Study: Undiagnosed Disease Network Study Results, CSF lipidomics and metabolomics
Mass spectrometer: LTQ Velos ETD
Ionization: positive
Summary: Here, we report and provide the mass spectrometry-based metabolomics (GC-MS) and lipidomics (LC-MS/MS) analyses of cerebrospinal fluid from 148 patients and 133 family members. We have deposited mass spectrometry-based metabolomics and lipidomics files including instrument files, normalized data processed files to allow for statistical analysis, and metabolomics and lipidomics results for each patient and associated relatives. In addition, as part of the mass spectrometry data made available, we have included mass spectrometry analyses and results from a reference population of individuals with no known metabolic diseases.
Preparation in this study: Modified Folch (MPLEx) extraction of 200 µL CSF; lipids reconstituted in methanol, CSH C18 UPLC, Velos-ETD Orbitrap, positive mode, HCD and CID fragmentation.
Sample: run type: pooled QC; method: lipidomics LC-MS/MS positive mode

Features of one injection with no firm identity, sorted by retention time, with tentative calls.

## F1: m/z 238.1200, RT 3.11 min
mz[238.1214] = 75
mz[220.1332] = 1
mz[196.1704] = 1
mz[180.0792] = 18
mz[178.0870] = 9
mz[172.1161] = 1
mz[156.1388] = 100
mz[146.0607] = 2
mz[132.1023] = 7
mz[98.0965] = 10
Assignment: Fragments with one fitting formula: 156.1388 C9H18NO+, 132.1023 C6H14NO2+, 98.0965 C6H12N+. Candidate ion formulas, none certain: C9H21NO4P+ 0.12.

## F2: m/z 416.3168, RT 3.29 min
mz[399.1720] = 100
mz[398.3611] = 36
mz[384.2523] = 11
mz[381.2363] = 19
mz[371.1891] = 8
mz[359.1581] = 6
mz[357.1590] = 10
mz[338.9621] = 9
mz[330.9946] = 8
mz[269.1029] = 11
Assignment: Tentative composition C26H42NO3+.

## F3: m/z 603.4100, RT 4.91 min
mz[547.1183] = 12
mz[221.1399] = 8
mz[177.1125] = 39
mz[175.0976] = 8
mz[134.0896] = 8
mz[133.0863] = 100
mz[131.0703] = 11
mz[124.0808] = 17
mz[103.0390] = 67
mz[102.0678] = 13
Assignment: Fragments with one fitting formula: 133.0863 C6H13O3+, 131.0703 C6H11O3+, 103.0390 C4H7O3+. Often a marker: 133.0863 (polyethylene glycol unit); isomers are possible.

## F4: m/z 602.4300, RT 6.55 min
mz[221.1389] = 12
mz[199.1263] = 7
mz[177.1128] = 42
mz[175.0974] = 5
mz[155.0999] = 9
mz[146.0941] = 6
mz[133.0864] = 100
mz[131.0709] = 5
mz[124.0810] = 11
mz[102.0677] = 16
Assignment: Fragments with one fitting formula: 133.0864 C6H13O3+, 131.0709 C6H11O3+. Often a marker: 133.0864 (polyethylene glycol unit); isomers are possible.

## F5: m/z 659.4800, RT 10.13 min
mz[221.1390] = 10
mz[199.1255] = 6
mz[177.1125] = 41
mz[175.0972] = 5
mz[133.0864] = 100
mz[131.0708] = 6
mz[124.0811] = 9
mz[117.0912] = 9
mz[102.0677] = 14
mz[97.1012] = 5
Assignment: Fragments with one fitting formula: 133.0864 C6H13O3+, 131.0708 C6H11O3+, 117.0912 C6H13O2+, 97.1012 C7H13+. Often a marker: 133.0864 (polyethylene glycol unit); isomers are possible.

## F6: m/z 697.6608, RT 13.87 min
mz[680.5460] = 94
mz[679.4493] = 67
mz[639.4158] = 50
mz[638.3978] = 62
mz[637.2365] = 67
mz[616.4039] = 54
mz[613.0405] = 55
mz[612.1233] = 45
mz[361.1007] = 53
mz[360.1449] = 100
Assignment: Composition C44H86N2NaO2+; not identified further. This ion alone may not settle the call.
